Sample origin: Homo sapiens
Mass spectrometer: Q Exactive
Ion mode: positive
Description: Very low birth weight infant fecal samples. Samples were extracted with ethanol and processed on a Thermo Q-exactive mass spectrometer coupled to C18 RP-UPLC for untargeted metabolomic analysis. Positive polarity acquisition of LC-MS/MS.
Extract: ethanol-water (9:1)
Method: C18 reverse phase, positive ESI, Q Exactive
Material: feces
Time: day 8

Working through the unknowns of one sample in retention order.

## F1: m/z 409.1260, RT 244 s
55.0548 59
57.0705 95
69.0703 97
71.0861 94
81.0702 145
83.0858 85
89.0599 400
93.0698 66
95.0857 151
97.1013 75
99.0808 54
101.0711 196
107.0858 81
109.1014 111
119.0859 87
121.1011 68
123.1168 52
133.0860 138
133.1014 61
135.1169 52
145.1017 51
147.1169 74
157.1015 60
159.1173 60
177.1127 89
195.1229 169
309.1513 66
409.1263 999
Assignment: Ion C21H22NaO7+, likely [M+Na]+ of C21H22O7; structure open. (p = 0.75).
Fragment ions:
55.0548 C4H7+
57.0705 C4H9+
69.0703 C5H9+
71.0861 C5H11+
81.0702 C6H9+
83.0858 C6H11+
89.0599 C4H9O2+
93.0698 C7H9+
95.0857 C7H11+
97.1013 C7H13+
99.0808 C6H11O+
107.0858 C8H11+
109.1014 C8H13+
119.0859 C9H11+
121.1011 C9H13+
123.1168 C9H15+
133.0860 C6H13O3+
133.1014 C10H13+
135.1169 C10H15+
145.1017 C11H13+
147.1169 C11H15+
157.1015 C12H13+
159.1173 C12H15+
409.1263 C21H22NaO7+ (precursor)

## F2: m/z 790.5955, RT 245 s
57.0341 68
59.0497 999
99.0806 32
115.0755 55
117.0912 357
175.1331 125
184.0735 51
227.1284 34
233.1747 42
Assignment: [M+NH4]+ of C39H80O14, probably CC(O)COC(C)COC(C)COC(C)COC(C)COC(C)COC(C)COC(C)COC(C)COC(C)COC(C)COC(C)COC(C)CO. Class: Organooxygen compounds. (p = 0.77).
Fragment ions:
57.0341 C3H5O+
59.0497 C3H7O+
115.0755 C6H11O2+
117.0912 C6H13O2+
175.1331 C9H19O3+
233.1747 C12H25O4+
Ranked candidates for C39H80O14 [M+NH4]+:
CC(O)COC(C)COC(C)COC(C)COC(C)COC(C)COC(C)COC(C)COC(C)COC(C)COC(C)COC(C)COC(C)CO: 0.77
not listed: 0.23

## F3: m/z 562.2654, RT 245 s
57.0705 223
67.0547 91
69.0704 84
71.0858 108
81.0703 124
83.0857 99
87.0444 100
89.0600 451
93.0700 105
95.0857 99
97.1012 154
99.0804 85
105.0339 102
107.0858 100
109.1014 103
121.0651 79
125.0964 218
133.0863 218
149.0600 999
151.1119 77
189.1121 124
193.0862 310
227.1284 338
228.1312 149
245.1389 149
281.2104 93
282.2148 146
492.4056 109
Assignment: Best ion formula, uncertain: C29H40NO10+. (p = 0.57).
Fragment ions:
57.0705 C4H9+
67.0547 C5H7+
69.0704 C5H9+
71.0858 C5H11+
81.0703 C6H9+
83.0857 C6H11+
87.0444 C4H7O2+
89.0600 C4H9O2+
93.0700 C7H9+
95.0857 C7H11+
97.1012 C7H13+
99.0804 C6H11O+
105.0339 C7H5O+
107.0858 C8H11+
109.1014 C8H13+
121.0651 C8H9O+
125.0964 C8H13O+
133.0863 C6H13O3+
149.0600 C9H9O2+
151.1119 C10H15O+
189.1121 C9H17O4+
193.0862 C11H13O3+
227.1284 C12H19O4+
245.1389 C12H21O5+
281.2104 C17H29O3+

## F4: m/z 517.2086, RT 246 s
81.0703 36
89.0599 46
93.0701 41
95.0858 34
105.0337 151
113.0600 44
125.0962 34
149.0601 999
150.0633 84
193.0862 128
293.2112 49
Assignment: Best ion formula, uncertain: C27H33O10+. (p = 0.64).
Fragment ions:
89.0599 C4H9O2+
93.0701 C7H9+
105.0337 C7H5O+
113.0600 C6H9O2+
149.0601 C9H9O2+
193.0862 C11H13O3+
Ranked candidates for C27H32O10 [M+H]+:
O=C(CCCC(=O)OCCOCCOC(=O)c1ccccc1)OCCOCCOC(=O)c1ccccc1 (in silico): 0.11
not listed: 0.89

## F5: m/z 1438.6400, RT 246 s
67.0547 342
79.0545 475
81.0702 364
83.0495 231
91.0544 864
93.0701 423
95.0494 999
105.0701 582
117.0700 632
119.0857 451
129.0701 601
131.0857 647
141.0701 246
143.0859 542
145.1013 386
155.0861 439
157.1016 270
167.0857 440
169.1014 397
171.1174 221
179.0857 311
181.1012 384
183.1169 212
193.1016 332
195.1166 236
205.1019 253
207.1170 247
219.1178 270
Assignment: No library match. No formula scored well. By mass alone: 171.1174 C13H15+, 169.1014 C13H13+, 157.1016 C12H13+, 155.0861 C12H11+, 145.1013 C11H13+, 143.0859 C11H11+, 141.0701 C11H9+, 131.0857 C10H11+, 129.0701 C10H9+, 119.0857 C9H11+, 117.0700 C9H9+, 105.0701 C8H9+, 93.0701 C7H9+, 91.0544 C7H7+, 81.0702 C6H9+, 79.0545 C6H7+, 67.0547 C5H7+. Possible markers: 91.0544 (benzyl or tropylium).

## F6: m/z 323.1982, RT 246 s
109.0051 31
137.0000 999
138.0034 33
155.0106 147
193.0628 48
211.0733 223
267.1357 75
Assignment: [M+H]+ of C15H31O5P, probably butyl 3-dibutoxyphosphorylpropanoate, CCCCOC(=O)CCP(=O)(OCCCC)OCCCC. Class: Organic phosphonic acids and derivatives. (p = 0.73).
Fragment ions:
137.0000 C3H6O4P+
155.0106 C3H8O5P+
193.0628 C7H14O4P+
211.0733 C7H16O5P+
267.1357 C11H24O5P+
Ranked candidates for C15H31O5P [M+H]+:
butyl 3-dibutoxyphosphorylpropanoate, CCCCOC(=O)CCP(=O)(OCCCC)OCCCC: 0.73
not listed: 0.27

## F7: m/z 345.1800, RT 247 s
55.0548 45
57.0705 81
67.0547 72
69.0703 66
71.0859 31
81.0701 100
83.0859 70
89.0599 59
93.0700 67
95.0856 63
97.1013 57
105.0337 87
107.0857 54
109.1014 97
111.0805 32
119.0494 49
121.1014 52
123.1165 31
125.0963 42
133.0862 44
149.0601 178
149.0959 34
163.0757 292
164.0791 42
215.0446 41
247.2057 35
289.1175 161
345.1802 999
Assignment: [M+Na]+ of C15H31O5P; best candidate, uncertain: butyl 3-dibutoxyphosphorylpropanoate, CCCCOC(=O)CCP(=O)(OCCCC)OCCCC. Class: Organic phosphonic acids and derivatives. This ion alone may not settle the call. (p = 0.68).
Fragment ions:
55.0548 C4H7+
57.0705 C4H9+
67.0547 C5H7+
69.0703 C5H9+
71.0859 C5H11+
81.0701 C6H9+
83.0859 C6H11+
89.0599 C4H9O2+
93.0700 C7H9+
95.0856 C7H11+
97.1013 C7H13+
105.0337 C7H5O+
107.0857 C8H11+
109.1014 C8H13+
111.0805 C7H11O+
119.0494 C8H7O+
121.1014 C9H13+
123.1165 C9H15+
125.0963 C8H13O+
149.0601 C9H9O2+
149.0959 C10H13O+
163.0757 C10H11O2+
215.0446 C7H13NaO4P+
289.1175 C11H23NaO5P+
345.1802 C15H31NaO5P+ (precursor)

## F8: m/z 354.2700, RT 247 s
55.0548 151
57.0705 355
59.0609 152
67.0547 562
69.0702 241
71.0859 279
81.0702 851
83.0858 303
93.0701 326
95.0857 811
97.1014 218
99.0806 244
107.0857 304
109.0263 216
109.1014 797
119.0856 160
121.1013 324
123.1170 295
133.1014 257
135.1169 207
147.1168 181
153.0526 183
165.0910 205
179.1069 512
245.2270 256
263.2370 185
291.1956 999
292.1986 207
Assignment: Best ion formula, uncertain: C21H37O4+. The selected precursor is its M+1 isotope peak. (p = 0.86)

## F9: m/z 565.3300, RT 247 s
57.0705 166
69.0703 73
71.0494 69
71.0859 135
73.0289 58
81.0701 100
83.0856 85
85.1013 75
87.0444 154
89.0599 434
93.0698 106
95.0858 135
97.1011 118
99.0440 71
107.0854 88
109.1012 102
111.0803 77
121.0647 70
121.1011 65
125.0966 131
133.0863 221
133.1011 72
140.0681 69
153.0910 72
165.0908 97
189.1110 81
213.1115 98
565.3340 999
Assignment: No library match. Candidate ion formulas, none certain: C31H50O7P+ (96% of fragment height). By mass alone: 133.1011 C10H13+, 125.0966 C8H13O+, 121.1011 C9H13+, 109.1012 C8H13+, 107.0854 C8H11+, 97.1011 C7H13+, 95.0858 C7H11+, 93.0698 C7H9+, 89.0599 C4H9O2+, 87.0444 C4H7O2+, 85.1013 C6H13+, 83.0856 C6H11+, 81.0701 C6H9+, 73.0289 C3H5O2+, 71.0859 C5H11+, 69.0703 C5H9+, 57.0705 C4H9+. Possible markers: 89.0599 (polyethylene glycol unit).

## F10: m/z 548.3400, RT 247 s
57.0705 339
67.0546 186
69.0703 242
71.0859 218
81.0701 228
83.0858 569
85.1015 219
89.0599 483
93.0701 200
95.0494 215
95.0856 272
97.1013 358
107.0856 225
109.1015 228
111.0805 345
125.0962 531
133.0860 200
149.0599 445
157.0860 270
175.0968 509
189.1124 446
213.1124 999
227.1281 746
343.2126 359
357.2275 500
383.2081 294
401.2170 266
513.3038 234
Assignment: [M+NH4]+ of C27H46O10; a weak lead is CCCCCCCC(=O)OCC(COC(=O)CCC(=O)OC(C)CC(=O)O)OC(=O)CCCCCCC or something close to it. (p = 0.51).
Fragment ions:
57.0705 C4H9+
67.0546 C5H7+
69.0703 C5H9+
71.0859 C5H11+
81.0701 C6H9+
83.0858 C6H11+
85.1015 C6H13+
89.0599 C4H9O2+
93.0701 C7H9+
95.0494 C6H7O+
95.0856 C7H11+
97.1013 C7H13+
107.0856 C8H11+
109.1015 C8H13+
111.0805 C7H11O+
125.0962 C8H13O+
133.0860 C6H13O3+
149.0599 C9H9O2+
157.0860 C8H13O3+
175.0968 C8H15O4+
189.1124 C9H17O4+
213.1124 C11H17O4+
227.1281 C12H19O4+
343.2126 C18H31O6+
357.2275 C19H33O6+
401.2170 C20H33O8+
513.3038 C27H45O9+

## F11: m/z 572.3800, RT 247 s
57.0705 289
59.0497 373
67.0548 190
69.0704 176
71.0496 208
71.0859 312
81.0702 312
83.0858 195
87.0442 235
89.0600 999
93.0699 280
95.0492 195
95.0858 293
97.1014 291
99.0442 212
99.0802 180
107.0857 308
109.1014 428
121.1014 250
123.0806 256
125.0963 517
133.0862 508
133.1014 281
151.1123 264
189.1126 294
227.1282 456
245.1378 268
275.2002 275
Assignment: Best ion formula, uncertain: C30H54NO9+. This ion alone may not settle the call. (p = 0.62).
Fragment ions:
57.0705 C4H9+
59.0497 C3H7O+
67.0548 C5H7+
69.0704 C5H9+
71.0496 C4H7O+
71.0859 C5H11+
81.0702 C6H9+
83.0858 C6H11+
87.0442 C4H7O2+
89.0600 C4H9O2+
93.0699 C7H9+
95.0492 C6H7O+
95.0858 C7H11+
97.1014 C7H13+
99.0442 C5H7O2+
99.0802 C6H11O+
107.0857 C8H11+
109.1014 C8H13+
121.1014 C9H13+
123.0806 C8H11O+
125.0963 C8H13O+
133.0862 C6H13O3+
133.1014 C10H13+
151.1123 C10H15O+
189.1126 C9H17O4+
227.1282 C12H19O4+
245.1378 C12H21O5+
275.2002 C18H27O2+

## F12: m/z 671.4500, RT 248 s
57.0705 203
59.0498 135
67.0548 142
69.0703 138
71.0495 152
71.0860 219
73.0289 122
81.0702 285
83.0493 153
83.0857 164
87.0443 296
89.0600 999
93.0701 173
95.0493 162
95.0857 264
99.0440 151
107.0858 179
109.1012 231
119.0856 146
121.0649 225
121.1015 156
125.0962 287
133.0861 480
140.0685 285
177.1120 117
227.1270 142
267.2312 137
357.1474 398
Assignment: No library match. Candidate ion formulas, none certain: C40H63O8+ (95% of fragment height); C38H64NaO8+ (95% of fragment height). By mass alone: 121.1015 C9H13+, 119.0856 C9H11+, 109.1012 C8H13+, 107.0858 C8H11+, 95.0857 C7H11+, 93.0701 C7H9+, 89.0600 C4H9O2+, 87.0443 C4H7O2+, 83.0857 C6H11+, 81.0702 C6H9+, 73.0289 C3H5O2+, 71.0860 C5H11+, 71.0495 C4H7O+, 69.0703 C5H9+, 67.0548 C5H7+, 59.0498 C3H7O+, 57.0705 C4H9+. Possible markers: 89.0600 (polyethylene glycol unit).

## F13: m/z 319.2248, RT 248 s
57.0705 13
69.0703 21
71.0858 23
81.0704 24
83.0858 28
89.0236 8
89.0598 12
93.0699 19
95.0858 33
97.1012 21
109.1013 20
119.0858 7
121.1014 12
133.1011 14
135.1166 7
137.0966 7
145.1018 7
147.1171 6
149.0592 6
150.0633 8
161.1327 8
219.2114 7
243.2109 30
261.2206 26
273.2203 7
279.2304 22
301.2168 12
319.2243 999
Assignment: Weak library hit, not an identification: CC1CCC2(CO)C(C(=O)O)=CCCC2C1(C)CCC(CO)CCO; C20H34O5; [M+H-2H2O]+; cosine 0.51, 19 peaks. Candidate ion formulas, none certain: C18H32NaO3+ (92% of fragment height). Losses from the precursor: CH2O2 to 273.2203. By mass alone: 137.0966 C9H13O+, 135.1166 C10H15+, 133.1011 C10H13+, 121.1014 C9H13+, 119.0858 C9H11+, 109.1013 C8H13+, 97.1012 C7H13+, 95.0858 C7H11+, 93.0699 C7H9+, 89.0598 C4H9O2+, 89.0236 C3H5O3+, 83.0858 C6H11+, 81.0704 C6H9+, 71.0858 C5H11+, 69.0703 C5H9+, 57.0705 C4H9+. Possible markers: 89.0598 (polyethylene glycol unit).

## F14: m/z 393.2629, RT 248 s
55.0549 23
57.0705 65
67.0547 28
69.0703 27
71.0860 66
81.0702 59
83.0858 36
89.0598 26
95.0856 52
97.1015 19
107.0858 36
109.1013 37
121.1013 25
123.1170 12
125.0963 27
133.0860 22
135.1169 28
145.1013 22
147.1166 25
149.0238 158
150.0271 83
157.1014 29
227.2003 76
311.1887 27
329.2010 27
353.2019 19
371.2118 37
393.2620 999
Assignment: Ion C21H38NaO5+, likely [M+Na]+ of C21H38O5; structure open. (p = 0.79).
Fragment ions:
55.0549 C4H7+
57.0705 C4H9+
67.0547 C5H7+
69.0703 C5H9+
71.0860 C5H11+
81.0702 C6H9+
83.0858 C6H11+
95.0856 C7H11+
97.1015 C7H13+
107.0858 C8H11+
109.1013 C8H13+
121.1013 C9H13+
123.1170 C9H15+
125.0963 C8H13O+
135.1169 C10H15+
145.1013 C11H13+
147.1166 C11H15+
157.1014 C12H13+
227.2003 C14H27O2+
393.2620 C21H38NaO5+ (precursor)

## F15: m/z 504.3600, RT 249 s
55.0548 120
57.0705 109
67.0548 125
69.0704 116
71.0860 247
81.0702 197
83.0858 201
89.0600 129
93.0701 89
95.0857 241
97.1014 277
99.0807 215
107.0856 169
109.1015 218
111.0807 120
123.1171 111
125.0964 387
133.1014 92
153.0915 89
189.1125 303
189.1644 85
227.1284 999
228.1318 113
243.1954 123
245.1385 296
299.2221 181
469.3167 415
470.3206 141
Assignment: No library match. No formula scored well. By mass alone: 133.1014 C10H13+, 123.1171 C9H15+, 109.1015 C8H13+, 107.0856 C8H11+, 97.1014 C7H13+, 95.0857 C7H11+, 93.0701 C7H9+, 89.0600 C4H9O2+, 83.0858 C6H11+, 81.0702 C6H9+, 71.0860 C5H11+, 69.0704 C5H9+, 67.0548 C5H7+, 57.0705 C4H9+, 55.0548 C4H7+.

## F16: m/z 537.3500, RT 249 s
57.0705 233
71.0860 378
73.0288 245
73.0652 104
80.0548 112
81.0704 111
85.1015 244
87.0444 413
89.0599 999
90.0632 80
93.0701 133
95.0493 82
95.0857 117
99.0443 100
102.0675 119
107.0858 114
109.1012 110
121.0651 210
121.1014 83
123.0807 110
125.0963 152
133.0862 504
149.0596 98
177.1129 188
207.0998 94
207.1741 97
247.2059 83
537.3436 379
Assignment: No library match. No formula scored well. By mass alone: 121.1014 C9H13+, 109.1012 C8H13+, 107.0858 C8H11+, 95.0857 C7H11+, 93.0701 C7H9+, 89.0599 C4H9O2+, 87.0444 C4H7O2+, 85.1015 C6H13+, 81.0704 C6H9+, 73.0652 C4H9O+, 73.0288 C3H5O2+, 71.0860 C5H11+, 57.0705 C4H9+. Possible markers: 89.0599 (polyethylene glycol unit).

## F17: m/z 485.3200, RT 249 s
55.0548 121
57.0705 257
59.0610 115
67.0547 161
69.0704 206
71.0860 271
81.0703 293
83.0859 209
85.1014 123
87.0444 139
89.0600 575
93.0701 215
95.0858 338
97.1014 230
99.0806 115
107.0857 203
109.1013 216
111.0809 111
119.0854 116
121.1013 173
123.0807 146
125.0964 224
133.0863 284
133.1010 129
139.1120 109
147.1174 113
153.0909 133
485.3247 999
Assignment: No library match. No formula scored well. By mass alone: 147.1174 C11H15+, 133.1010 C10H13+, 121.1013 C9H13+, 119.0854 C9H11+, 111.0809 C7H11O+, 109.1013 C8H13+, 107.0857 C8H11+, 97.1014 C7H13+, 95.0858 C7H11+, 93.0701 C7H9+, 89.0600 C4H9O2+, 87.0444 C4H7O2+, 85.1014 C6H13+, 83.0859 C6H11+, 81.0703 C6H9+, 71.0860 C5H11+, 69.0704 C5H9+, 67.0547 C5H7+, 59.0610 C2H7N2+, 57.0705 C4H9+, 55.0548 C4H7+. Possible markers: 89.0600 (polyethylene glycol unit).

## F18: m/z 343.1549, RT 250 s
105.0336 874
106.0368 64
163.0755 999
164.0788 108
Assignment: [M+H]+ of C20H22O5; best candidate, uncertain: Di(propylene glycol) dibenzoate, CC(COCC(C)OC(=O)c1ccccc1)OC(=O)c1ccccc1. Class: Benzene and substituted derivatives. (p = 0.61).
Fragment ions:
105.0336 C7H5O+
163.0755 C10H11O2+
Ranked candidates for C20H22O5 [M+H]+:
Di(propylene glycol) dibenzoate, CC(COCC(C)OC(=O)c1ccccc1)OC(=O)c1ccccc1: 0.61
2-(2-benzoyloxypropoxy)propyl benzoate, CC(COC(=O)c1ccccc1)OCC(C)OC(=O)c1ccccc1: 0.11
3-(3-benzoyloxypropoxy)propyl benzoate, O=C(OCCCOCCCOC(=O)c1ccccc1)c1ccccc1: 0.10
2-(1-benzoyloxypropan-2-yloxy)propyl benzoate, CC(COC(=O)c1ccccc1)OC(C)COC(=O)c1ccccc1: 0.09
not listed: 0.09

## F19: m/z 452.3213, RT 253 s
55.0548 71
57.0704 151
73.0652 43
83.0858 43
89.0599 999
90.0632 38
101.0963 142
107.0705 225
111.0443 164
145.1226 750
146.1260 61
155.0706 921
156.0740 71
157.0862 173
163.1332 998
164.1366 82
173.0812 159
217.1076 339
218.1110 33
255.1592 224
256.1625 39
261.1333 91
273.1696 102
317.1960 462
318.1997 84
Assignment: [M+NH4]+ of C22H42O8, probably Bis[2-(2-butoxyethoxy)ethyl] hexandioate, CCCCOCCOCCOC(=O)CCCCC(=O)OCCOCCOCCCC. (p = 0.71).
Fragment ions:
55.0548 C4H7+
57.0704 C4H9+ (piece *CCCC)
73.0652 C4H9O+ (piece *OCCCC)
83.0858 C6H11+
89.0599 C4H9O2+
101.0963 C6H13O+ (piece *CCOCCCC)
107.0705 C4H11O3+
111.0443 C6H7O2+
145.1226 C8H17O2+ (piece *CCOCCOCCCC)
155.0706 C8H11O3+
157.0862 C8H13O3+
163.1332 C8H19O3+ (piece *OCCOCCOCCCC)
173.0812 C8H13O4+
217.1076 C10H17O5+
Ranked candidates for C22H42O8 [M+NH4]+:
Bis[2-(2-butoxyethoxy)ethyl] hexandioate, CCCCOCCOCCOC(=O)CCCCC(=O)OCCOCCOCCCC: 0.71
bis[2-(2-butoxyethoxy)ethyl] 2-propylpropanedioate, CCCCOCCOCCOC(=O)C(CCC)C(=O)OCCOCCOCCCC: 0.03
not listed: 0.26
